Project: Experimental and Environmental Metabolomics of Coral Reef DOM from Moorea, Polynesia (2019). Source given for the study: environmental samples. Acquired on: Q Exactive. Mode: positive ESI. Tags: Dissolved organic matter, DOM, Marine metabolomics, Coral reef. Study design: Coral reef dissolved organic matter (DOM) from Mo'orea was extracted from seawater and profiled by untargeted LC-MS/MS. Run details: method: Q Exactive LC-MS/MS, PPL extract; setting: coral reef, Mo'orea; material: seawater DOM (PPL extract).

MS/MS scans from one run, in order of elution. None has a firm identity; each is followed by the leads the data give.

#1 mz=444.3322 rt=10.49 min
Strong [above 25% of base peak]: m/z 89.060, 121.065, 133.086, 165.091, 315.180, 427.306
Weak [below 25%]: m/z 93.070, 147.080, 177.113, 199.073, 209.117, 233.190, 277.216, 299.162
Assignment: Tentatively CC(C)(C)CC(C)(C)c1ccc(OCCOCCOCCOCCOCCO)cc1 or a related isomer (C24H42O6, [M+NH4]+). Class: Benzene and substituted derivatives. Estimated probability 0.52.
Annotated peaks: 93.070 = C7H9+; 121.065 = C8H9O+; 147.080 = C10H11O+; 165.091 = C10H13O2+; 209.117 = C12H17O3+; 233.190 = C16H25O+; 315.180 = C16H27O6+; 427.306 = C24H43O6+ (loss of NH3)
Possible structures for C24H42O6 [M+NH4]+ (probability): CC(C)(C)CC(C)(C)c1ccc(OCCOCCOCCOCCOCCO)cc1: 0.35; none of these: 0.65

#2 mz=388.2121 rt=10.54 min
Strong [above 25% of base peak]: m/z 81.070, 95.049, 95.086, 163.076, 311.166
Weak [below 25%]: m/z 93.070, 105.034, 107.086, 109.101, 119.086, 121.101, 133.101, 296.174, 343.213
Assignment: Best ion formula, uncertain: C22H30NO5+. Estimated probability 0.83.
Annotated peaks: 81.070 = C6H9+; 93.070 = C7H9+; 95.049 = C6H7O+; 95.086 = C7H11+; 105.034 = C7H5O+; 107.086 = C8H11+; 109.101 = C8H13+; 119.086 = C9H11+; 121.101 = C9H13+; 133.101 = C10H13+; 163.076 = C10H11O2+; 311.166 = C20H23O3+ (loss of C2H7NO2)

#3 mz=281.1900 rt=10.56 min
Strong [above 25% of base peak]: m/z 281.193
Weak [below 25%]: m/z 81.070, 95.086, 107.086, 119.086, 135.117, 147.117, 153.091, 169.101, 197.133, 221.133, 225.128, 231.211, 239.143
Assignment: Losses from the precursor: C3H6 to 239.143, C4H8 to 225.128. Small ions: 169.101 C13H13+, 147.117 C11H15+, 135.117 C10H15+, 119.086 C9H11+, 107.086 C8H11+, 95.086 C7H11+, 81.070 C6H9+.

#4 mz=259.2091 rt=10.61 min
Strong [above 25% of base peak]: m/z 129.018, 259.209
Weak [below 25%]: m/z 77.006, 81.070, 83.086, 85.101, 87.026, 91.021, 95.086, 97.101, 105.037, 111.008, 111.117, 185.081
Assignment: Ion formula C15H31OS+; adduct and structure open. This scan alone may not settle the call.

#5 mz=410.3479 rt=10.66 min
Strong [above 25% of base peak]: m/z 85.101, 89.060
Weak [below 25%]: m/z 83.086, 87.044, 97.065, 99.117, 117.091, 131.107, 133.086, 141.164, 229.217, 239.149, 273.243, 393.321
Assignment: Tentatively 2-[2-[2-[2-(2-undecoxyethoxy)ethoxy]ethoxy]ethoxy]ethanol, CCCCCCCCCCCOCCOCCOCCOCCOCCO or a related isomer (C21H44O6, [M+NH4]+). Class: Organooxygen compounds. Estimated probability 0.50.
Annotated peaks: 83.086 = C6H11+; 85.101 = C6H13+; 87.044 = C4H7O2+; 97.065 = C6H9O+; 99.117 = C7H15+; 117.091 = C6H13O2+; 131.107 = C7H15O2+; 141.164 = C10H21+; 239.149 = C10H23O6+; 393.321 = C21H45O6+ (loss of NH3)

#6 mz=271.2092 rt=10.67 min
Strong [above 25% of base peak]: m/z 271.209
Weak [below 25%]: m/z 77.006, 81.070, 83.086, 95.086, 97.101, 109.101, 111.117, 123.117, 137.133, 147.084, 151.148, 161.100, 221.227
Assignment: C16H31OS+; most likely C16H30OS as [M+H]+. No structure assigned. Estimated probability 0.88.
Annotated peaks: 77.006 = C2H5OS+; 81.070 = C6H9+; 83.086 = C6H11+; 95.086 = C7H11+; 97.101 = C7H13+; 109.101 = C8H13+; 111.117 = C8H15+; 123.117 = C9H15+; 137.133 = C10H17+; 147.084 = C7H15OS+; 151.148 = C11H19+; 161.100 = C8H17OS+; 221.227 = C16H29+ (loss of H2OS); 271.209 = precursor

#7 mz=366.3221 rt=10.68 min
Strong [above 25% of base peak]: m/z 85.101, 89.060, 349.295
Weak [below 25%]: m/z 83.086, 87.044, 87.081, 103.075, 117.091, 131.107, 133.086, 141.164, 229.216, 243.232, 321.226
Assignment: Losses from the precursor: NH3 to 349.295. Small ions: 141.164 C10H21+, 133.086 C6H13O3+, 131.107 C7H15O2+, 117.091 C6H13O2+, 103.075 C5H11O2+, 89.060 C4H9O2+, 87.081 C5H11O+, 87.044 C4H7O2+, 85.101 C6H13+, 83.086 C6H11+. Often a marker: 133.086 (polyethylene glycol unit), 89.060 (polyethylene glycol unit); isomers are possible.

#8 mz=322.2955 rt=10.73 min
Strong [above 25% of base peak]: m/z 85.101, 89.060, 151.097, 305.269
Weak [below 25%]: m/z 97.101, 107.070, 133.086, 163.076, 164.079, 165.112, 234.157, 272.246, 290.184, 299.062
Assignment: Tentatively 2-[2-(2-undecoxyethoxy)ethoxy]ethanol, CCCCCCCCCCCOCCOCCOCCO or a related isomer (C17H36O4, [M+NH4]+). Class: Organooxygen compounds. Estimated probability 0.51.
Annotated peaks: 85.101 = C6H13+; 97.101 = C7H13+; 107.070 = C4H11O3+; 151.097 = C6H15O4+; 165.112 = C7H17O4+; 305.269 = C17H37O4+ (loss of NH3)
Possible structures for C17H36O4 [M+NH4]+ (probability): 2-[2-(2-undecoxyethoxy)ethoxy]ethanol, CCCCCCCCCCCOCCOCCOCCO: 0.22; 2-[2-[2-(4-methyldecoxy)ethoxy]ethoxy]ethanol, CCCCCCC(C)CCCOCCOCCOCCO: 0.04; none of these: 0.74

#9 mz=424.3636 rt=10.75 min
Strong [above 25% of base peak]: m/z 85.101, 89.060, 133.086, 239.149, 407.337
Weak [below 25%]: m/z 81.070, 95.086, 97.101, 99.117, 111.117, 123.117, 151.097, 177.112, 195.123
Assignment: [M+NH4]+ of C22H46O6; probably Laureth-5, CCCCCCCCCCCCOCCOCCOCCOCCOCCO or a near isomer. Class: Organooxygen compounds. Estimated probability 0.81.
Annotated peaks: 81.070 = C6H9+; 85.101 = C6H13+; 97.101 = C7H13+; 99.117 = C7H15+; 111.117 = C8H15+; 123.117 = C9H15+; 151.097 = C6H15O4+; 195.123 = C8H19O5+; 239.149 = C10H23O6+; 407.337 = C22H47O6+ (loss of NH3)
Possible structures for C22H46O6 [M+NH4]+ (probability): Laureth-5, CCCCCCCCCCCCOCCOCCOCCOCCOCCO: 0.81; none of these: 0.19

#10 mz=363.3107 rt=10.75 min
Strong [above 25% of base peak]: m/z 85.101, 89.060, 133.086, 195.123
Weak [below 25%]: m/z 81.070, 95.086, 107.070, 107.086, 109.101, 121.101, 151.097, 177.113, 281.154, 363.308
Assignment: Tentatively 3,6,9,12-Tetraoxatetracosan-1-ol, CCCCCCCCCCCCOCCOCCOCCOCCO or a related isomer (C20H42O5, [M+H]+). Class: Organooxygen compounds. Estimated probability 0.58.
Annotated peaks: 81.070 = C6H9+; 85.101 = C6H13+; 95.086 = C7H11+; 107.070 = C4H11O3+; 107.086 = C8H11+; 109.101 = C8H13+; 121.101 = C9H13+; 151.097 = C6H15O4+; 195.123 = C8H19O5+; 363.308 = precursor
Possible structures for C20H42O5 [M+H]+ (probability): 3,6,9,12-Tetraoxatetracosan-1-ol, CCCCCCCCCCCCOCCOCCOCCOCCO: 0.30; 2-[2-[2-[2-(3-methylundecoxy)ethoxy]ethoxy]ethoxy]ethanol, CCCCCCCCC(C)CCOCCOCCOCCOCCO: 0.03; none of these: 0.67

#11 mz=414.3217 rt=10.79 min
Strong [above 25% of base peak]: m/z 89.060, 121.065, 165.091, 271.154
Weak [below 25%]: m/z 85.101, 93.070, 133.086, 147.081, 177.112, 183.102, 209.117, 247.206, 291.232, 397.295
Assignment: C23H44NO5+; most likely C23H40O5 as [M+NH4]+. No structure assigned. Estimated probability 1.00.
Annotated peaks: 85.101 = C6H13+; 93.070 = C7H9+; 121.065 = C8H9O+; 147.081 = C10H11O+; 165.091 = C10H13O2+; 183.102 = C10H15O3+; 209.117 = C12H17O3+; 271.154 = C14H23O5+; 397.295 = C23H41O5+ (loss of NH3)
Possible structures for C23H40O5 [M+NH4]+ (probability): CCCCCCC(C)(C)c1ccc(OCCOCCOCCOCCO)cc1: 0.30; none of these: 0.70

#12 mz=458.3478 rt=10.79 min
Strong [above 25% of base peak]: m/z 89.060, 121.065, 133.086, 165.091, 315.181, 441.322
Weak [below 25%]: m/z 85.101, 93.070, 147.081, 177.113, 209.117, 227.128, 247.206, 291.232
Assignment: Tentatively CCCCCCCCCc1ccc(OCCOCCOCCOCCOCCO)cc1 or a related isomer (C25H44O6, [M+NH4]+). Class: Benzene and substituted derivatives. Estimated probability 0.51.
Annotated peaks: 85.101 = C6H13+; 93.070 = C7H9+; 121.065 = C8H9O+; 147.081 = C10H11O+; 165.091 = C10H13O2+; 209.117 = C12H17O3+; 227.128 = C12H19O4+; 247.206 = C17H27O+; 315.181 = C16H27O6+; 441.322 = C25H45O6+ (loss of NH3)
Possible structures for C25H44O6 [M+NH4]+ (probability): CCCCCCC(C)(C)c1ccc(OCCOCCOCCOCCOCCO)cc1: 0.28; CCCCCCCCCc1ccc(OCCOCCOCCOCCOCCO)cc1: 0.14; none of these: 0.58

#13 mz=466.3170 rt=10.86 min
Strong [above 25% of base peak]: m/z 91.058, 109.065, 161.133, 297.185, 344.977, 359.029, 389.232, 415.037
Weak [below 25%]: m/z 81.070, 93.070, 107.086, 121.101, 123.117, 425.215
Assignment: C26H44NO6+; most likely C26H40O6 as [M+NH4]+. No structure assigned. Estimated probability 0.83.
Annotated peaks: 81.070 = C6H9+; 93.070 = C7H9+; 107.086 = C8H11+; 109.065 = C7H9O+; 121.101 = C9H13+; 123.117 = C9H15+; 161.133 = C12H17+; 389.232 = C23H33O5+ (loss of C3H11NO)

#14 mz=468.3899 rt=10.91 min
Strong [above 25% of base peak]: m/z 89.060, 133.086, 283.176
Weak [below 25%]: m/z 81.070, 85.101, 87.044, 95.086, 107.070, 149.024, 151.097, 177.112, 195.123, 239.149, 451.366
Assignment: C24H54NO7+; most likely C24H50O7 as [M+NH4]+. No structure assigned. Estimated probability 0.84.
Annotated peaks: 195.123 = C8H19O5+; 239.149 = C10H23O6+; 283.176 = C12H27O7+
Possible structures for C24H50O7 [M+NH4]+ (probability): Hexaethylene glycol monododecyl ether, CCCCCCCCCCCCOCCOCCOCCOCCOCCOCCO: 0.38; CCCCCCCCCCC(C)OCCOCCOCCOCCOCCOCCO (in silico): 0.05; none of these: 0.57

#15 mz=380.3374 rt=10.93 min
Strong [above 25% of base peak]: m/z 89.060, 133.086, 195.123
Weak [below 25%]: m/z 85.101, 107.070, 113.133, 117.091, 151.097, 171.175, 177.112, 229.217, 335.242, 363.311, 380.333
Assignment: [M+NH4]+ of C20H42O5; probably 3,6,9,12-Tetraoxatetracosan-1-ol, CCCCCCCCCCCCOCCOCCOCCOCCO or a near isomer. Estimated probability 0.81.
Annotated peaks: 85.101 = C6H13+; 107.070 = C4H11O3+; 117.091 = C6H13O2+; 151.097 = C6H15O4+; 171.175 = C11H23O+; 195.123 = C8H19O5+; 363.311 = C20H43O5+ (loss of NH3)
Possible structures for C20H42O5 [M+NH4]+ (probability): 3,6,9,12-Tetraoxatetracosan-1-ol, CCCCCCCCCCCCOCCOCCOCCOCCO: 0.81; 2-[2-[2-[2-(3-methylundecoxy)ethoxy]ethoxy]ethoxy]ethanol, CCCCCCCCC(C)CCOCCOCCOCCOCCO: 0.06; none of these: 0.13

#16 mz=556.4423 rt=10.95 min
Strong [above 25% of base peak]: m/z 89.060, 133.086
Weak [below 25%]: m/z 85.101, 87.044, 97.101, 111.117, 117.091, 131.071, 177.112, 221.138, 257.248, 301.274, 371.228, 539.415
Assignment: Tentatively Octaethylene glycol monododecyl ether, CCCCCCCCCCCCOCCOCCOCCOCCOCCOCCOCCOCCO or a related isomer (C28H58O9, [M+NH4]+). Estimated probability 0.58.
Annotated peaks: 85.101 = C6H13+; 87.044 = C4H7O2+; 89.060 = C4H9O2+; 117.091 = C6H13O2+; 133.086 = C6H13O3+; 177.112 = C8H17O4+; 257.248 = C16H33O2+; 301.274 = C18H37O3+; 371.228 = C16H35O9+; 539.415 = C28H59O9+ (loss of NH3)
Possible structures for C28H58O9 [M+NH4]+ (probability): Octaethylene glycol monododecyl ether, CCCCCCCCCCCCOCCOCCOCCOCCOCCOCCOCCOCCO: 0.58; none of these: 0.42

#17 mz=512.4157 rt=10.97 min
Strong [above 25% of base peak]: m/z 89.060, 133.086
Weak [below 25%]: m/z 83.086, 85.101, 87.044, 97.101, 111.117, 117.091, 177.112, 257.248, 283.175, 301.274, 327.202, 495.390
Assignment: [M+NH4]+ of C26H54O8; probably Dodecylheptaglycol, CCCCCCCCCCCCOCCOCCOCCOCCOCCOCCOCCO or a near isomer. Class: Organooxygen compounds. Estimated probability 0.70.
Annotated peaks: 85.101 = C6H13+; 87.044 = C4H7O2+; 89.060 = C4H9O2+; 97.101 = C7H13+; 117.091 = C6H13O2+; 133.086 = C6H13O3+; 177.112 = C8H17O4+; 257.248 = C16H33O2+; 327.202 = C14H31O8+; 495.390 = C26H55O8+ (loss of NH3)
Possible structures for C26H54O8 [M+NH4]+ (probability): Dodecylheptaglycol, CCCCCCCCCCCCOCCOCCOCCOCCOCCOCCOCCO: 0.70; none of these: 0.30

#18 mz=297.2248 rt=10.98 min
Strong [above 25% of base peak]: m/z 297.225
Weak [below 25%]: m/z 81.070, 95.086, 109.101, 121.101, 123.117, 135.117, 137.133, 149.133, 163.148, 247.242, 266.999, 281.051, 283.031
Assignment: Small ions: 163.148 C12H19+, 149.133 C11H17+, 137.133 C10H17+, 135.117 C10H15+, 123.117 C9H15+, 121.101 C9H13+, 109.101 C8H13+, 95.086 C7H11+, 81.070 C6H9+.

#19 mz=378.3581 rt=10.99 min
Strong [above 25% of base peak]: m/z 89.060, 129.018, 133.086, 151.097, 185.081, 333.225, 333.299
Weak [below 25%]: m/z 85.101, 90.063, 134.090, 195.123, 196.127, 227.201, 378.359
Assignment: Best ion formula, uncertain: C21H48NO4+. Estimated probability 0.89.
Annotated peaks: 85.101 = C6H13+; 151.097 = C6H15O4+; 333.299 = C19H41O4+ (loss of C2H7N); 378.359 = precursor

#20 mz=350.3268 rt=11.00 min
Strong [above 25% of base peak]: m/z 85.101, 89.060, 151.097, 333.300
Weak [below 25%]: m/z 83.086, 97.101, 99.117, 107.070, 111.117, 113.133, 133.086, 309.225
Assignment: Tentatively 2-[2-(2-tridecoxyethoxy)ethoxy]ethanol, CCCCCCCCCCCCCOCCOCCOCCO or a related isomer (C19H40O4, [M+NH4]+). Class: Organooxygen compounds. Estimated probability 0.57.
Annotated peaks: 85.101 = C6H13+; 107.070 = C4H11O3+; 151.097 = C6H15O4+; 333.300 = C19H41O4+ (loss of NH3)
Possible structures for C19H40O4 [M+NH4]+ (probability): 2-[2-(2-tridecoxyethoxy)ethoxy]ethanol, CCCCCCCCCCCCCOCCOCCOCCO: 0.57; none of these: 0.43

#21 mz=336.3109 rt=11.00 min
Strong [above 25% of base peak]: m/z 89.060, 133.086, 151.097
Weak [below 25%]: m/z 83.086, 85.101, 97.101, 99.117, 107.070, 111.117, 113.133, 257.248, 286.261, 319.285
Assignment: [M+NH4]+ of C18H38O4; probably Triethylene Glycol Monododecyl Ether, CCCCCCCCCCCCOCCOCCOCCO or a near isomer. Class: Organooxygen compounds. Estimated probability 0.72.
Annotated peaks: 85.101 = C6H13+; 107.070 = C4H11O3+; 151.097 = C6H15O4+; 319.285 = C18H39O4+ (loss of NH3)
Possible structures for C18H38O4 [M+NH4]+ (probability): Triethylene Glycol Monododecyl Ether, CCCCCCCCCCCCOCCOCCOCCO: 0.72; 2-[2-[2-(10-methylundecoxy)ethoxy]ethoxy]ethanol, CC(C)CCCCCCCCCOCCOCCOCCO: 0.06; 2-[2-[2-(3-methylundecoxy)ethoxy]ethoxy]ethanol, CCCCCCCCC(C)CCOCCOCCOCCO: 0.05; 2-[2-[2-(9-methylundecoxy)ethoxy]ethoxy]ethanol, CCC(C)CCCCCCCCOCCOCCOCCO: 0.04; 2-[2-[2-(5-methylundecoxy)ethoxy]ethoxy]ethanol, CCCCCCC(C)CCCCOCCOCCOCCO: 0.03; none of these: 0.10

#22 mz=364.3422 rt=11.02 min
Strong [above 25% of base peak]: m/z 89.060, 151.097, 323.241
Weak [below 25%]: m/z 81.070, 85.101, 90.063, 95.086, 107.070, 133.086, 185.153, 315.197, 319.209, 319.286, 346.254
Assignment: Best ion formula, uncertain: C20H46NO4+. Estimated probability 0.76.
Annotated peaks: 81.070 = C6H9+; 85.101 = C6H13+; 95.086 = C7H11+; 107.070 = C4H11O3+; 151.097 = C6H15O4+; 185.153 = C11H21O2+; 319.286 = C18H39O4+ (loss of C2H7N)
Possible structures for C20H42O4 [M+NH4]+ (probability): 2-[2-(2-tetradecoxyethoxy)ethoxy]ethanol, CCCCCCCCCCCCCCOCCOCCOCCO: 0.12; none of these: 0.88

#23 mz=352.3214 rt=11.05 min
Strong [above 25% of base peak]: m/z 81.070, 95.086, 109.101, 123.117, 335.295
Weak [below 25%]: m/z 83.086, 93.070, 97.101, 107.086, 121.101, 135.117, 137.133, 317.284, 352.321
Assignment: Tentatively the lipid FA 22:3 (C22H38O2, [M+NH4]+). Estimated probability 0.55.
Annotated peaks: 81.070 = C6H9+; 83.086 = C6H11+; 93.070 = C7H9+; 95.086 = C7H11+; 97.101 = C7H13+; 107.086 = C8H11+; 109.101 = C8H13+; 121.101 = C9H13+; 123.117 = C9H15+; 135.117 = C10H15+; 137.133 = C10H17+; 317.284 = C22H37O+ (loss of H2O + NH3); 335.295 = C22H39O2+ (loss of NH3); 352.321 = precursor

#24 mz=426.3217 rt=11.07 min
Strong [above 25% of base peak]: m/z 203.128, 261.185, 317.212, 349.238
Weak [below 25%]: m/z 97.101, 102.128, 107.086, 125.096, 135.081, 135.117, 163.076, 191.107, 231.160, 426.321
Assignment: Best ion formula, uncertain: C24H44NO5+. Estimated probability 0.65.
Annotated peaks: 97.101 = C7H13+; 107.086 = C8H11+; 125.096 = C8H13O+; 135.081 = C9H11O+; 135.117 = C10H15+; 163.076 = C10H11O2+; 191.107 = C12H15O2+; 203.128 = C10H19O4+; 231.160 = C12H23O4+; 349.238 = C21H33O4+ (loss of C3H11NO); 426.321 = precursor

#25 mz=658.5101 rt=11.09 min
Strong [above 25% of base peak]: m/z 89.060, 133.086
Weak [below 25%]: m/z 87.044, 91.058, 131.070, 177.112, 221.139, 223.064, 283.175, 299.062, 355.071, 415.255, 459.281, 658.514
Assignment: C33H72NO11+; most likely C33H68O11 as [M+NH4]+. No structure assigned. Estimated probability 0.77.
Annotated peaks: 87.044 = C4H7O2+; 89.060 = C4H9O2+; 133.086 = C6H13O3+; 177.112 = C8H17O4+; 459.281 = C20H43O11+; 658.514 = precursor
Possible structures for C33H68O11 [M+NH4]+ (probability): C13-Alcohol-10-ethoxylate, CCCCCCCCCCCCCOCCOCCOCCOCCOCCOCCOCCOCCOCCOCCO: 0.23; CCCCCCCCCCCC(C)OCCOCCOCCOCCOCCOCCOCCOCCOCCOCCO: 0.20; CC(C)CCCCCCCCCCOCCOCCOCCOCCOCCOCCOCCOCCOCCOCCO: 0.05; none of these: 0.52

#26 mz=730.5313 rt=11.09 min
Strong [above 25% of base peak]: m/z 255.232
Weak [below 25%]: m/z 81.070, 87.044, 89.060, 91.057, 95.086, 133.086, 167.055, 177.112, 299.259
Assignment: [M+NH4]+ of C36H72O13; probably CCCCCCCCCCCCCC(=O)OCCOCCOCCOCCOCCOCCOCCOCCOCCOCCOCCO or a near isomer. Class: Fatty Acyls. Estimated probability 0.73.
Annotated peaks: 89.060 = C4H9O2+; 133.086 = C6H13O3+; 255.232 = C16H31O2+
Possible structures for C36H72O13 [M+NH4]+ (probability): CCCCCCCCCCCCCC(=O)OCCOCCOCCOCCOCCOCCOCCOCCOCCOCCOCCO: 0.73; none of these: 0.27

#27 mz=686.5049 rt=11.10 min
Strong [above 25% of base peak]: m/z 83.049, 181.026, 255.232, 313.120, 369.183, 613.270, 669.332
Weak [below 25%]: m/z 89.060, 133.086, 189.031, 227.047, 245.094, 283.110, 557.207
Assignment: C34H72NO12+; most likely C34H68O12 as [M+NH4]+. No structure assigned.

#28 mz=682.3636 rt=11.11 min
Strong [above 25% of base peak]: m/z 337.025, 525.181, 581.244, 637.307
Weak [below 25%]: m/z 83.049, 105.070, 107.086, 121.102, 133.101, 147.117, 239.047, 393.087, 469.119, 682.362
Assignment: Losses from the precursor: C2H7N to 637.307. Small ions: 147.117 C11H15+, 83.049 C5H7O+.

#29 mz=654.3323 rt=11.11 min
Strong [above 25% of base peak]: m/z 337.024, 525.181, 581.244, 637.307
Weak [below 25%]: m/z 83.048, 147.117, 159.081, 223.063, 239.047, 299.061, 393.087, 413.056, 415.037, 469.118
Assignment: [M+NH4]+ of C33H50O8P2; best candidate, uncertain: CC(C)(C)c1ccc(OP2(=O)OCC3(CO2)COP(=O)(Oc2ccc(C(C)(C)C)cc2C(C)(C)C)OC3)c(C(C)(C)C)c1. Class: Organic phosphoric acids and derivatives. Estimated probability 0.66.
Annotated peaks: 83.048 = C5H7O+; 147.117 = C11H15+; 239.047 = C11H12O4P+; 337.024 = C11H15O8P2+; 393.087 = C15H23O8P2+; 469.118 = C21H27O8P2+; 525.181 = C25H35O8P2+; 581.244 = C29H43O8P2+ (loss of C4H11N); 637.307 = C33H51O8P2+ (loss of NH3)
Possible structures for C33H50O8P2 [M+NH4]+ (probability): CC(C)(C)c1ccc(OP2(=O)OCC3(CO2)COP(=O)(Oc2ccc(C(C)(C)C)cc2C(C)(C)C)OC3)c(C(C)(C)C)c1: 0.66; none of these: 0.34
